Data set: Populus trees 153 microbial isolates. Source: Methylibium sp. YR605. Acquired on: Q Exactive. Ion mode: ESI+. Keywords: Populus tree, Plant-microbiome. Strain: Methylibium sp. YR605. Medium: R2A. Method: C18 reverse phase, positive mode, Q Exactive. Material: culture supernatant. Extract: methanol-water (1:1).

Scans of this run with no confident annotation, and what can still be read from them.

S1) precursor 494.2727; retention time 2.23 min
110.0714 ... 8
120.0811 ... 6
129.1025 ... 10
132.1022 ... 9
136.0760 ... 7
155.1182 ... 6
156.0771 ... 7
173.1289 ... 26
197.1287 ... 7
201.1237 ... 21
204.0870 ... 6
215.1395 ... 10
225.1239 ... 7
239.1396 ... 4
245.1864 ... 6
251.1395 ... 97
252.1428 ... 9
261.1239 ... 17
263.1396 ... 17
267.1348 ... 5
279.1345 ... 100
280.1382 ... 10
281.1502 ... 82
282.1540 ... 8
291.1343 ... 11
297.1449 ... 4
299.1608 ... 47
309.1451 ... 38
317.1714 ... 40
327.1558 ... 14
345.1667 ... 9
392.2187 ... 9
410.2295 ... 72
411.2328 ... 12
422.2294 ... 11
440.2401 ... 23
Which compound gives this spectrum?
Losses from the precursor: 3 H2O to 440.2401. Fragments with one fitting formula: 173.1289 C8H17N2O2+, 156.0771 C6H10N3O2+, 155.1182 C8H15N2O+, 136.0760 C8H10NO+, 132.1022 C6H14NO2+, 110.0714 C5H8N3+.

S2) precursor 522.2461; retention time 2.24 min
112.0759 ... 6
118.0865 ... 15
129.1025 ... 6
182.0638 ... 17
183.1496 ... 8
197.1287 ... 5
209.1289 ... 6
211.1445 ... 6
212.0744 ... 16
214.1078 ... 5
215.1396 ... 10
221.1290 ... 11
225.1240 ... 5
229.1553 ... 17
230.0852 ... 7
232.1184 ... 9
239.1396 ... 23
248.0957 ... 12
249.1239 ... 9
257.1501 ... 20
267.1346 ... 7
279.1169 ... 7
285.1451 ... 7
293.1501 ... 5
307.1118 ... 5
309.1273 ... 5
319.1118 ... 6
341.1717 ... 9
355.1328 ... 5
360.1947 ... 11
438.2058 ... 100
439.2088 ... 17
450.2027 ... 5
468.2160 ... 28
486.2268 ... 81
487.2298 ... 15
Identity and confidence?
Losses from the precursor: 3 H2O to 468.2160, C6H10O5 to 360.1947. Fragments with one fitting formula: 118.0865 C5H12NO2+, 112.0759 C6H10NO+.

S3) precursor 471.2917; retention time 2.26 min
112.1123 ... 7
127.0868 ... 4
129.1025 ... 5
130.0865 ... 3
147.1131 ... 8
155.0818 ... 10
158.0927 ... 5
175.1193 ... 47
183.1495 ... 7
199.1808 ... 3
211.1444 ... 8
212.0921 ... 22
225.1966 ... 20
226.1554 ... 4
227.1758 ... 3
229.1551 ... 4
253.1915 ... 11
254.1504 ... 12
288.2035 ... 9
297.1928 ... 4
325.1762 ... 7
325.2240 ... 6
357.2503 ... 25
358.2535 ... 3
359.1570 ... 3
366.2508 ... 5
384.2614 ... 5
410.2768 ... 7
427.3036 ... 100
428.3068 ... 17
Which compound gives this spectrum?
Ion formula probably C20H43N2O10+. Another ion of the same compound would help confirm this.
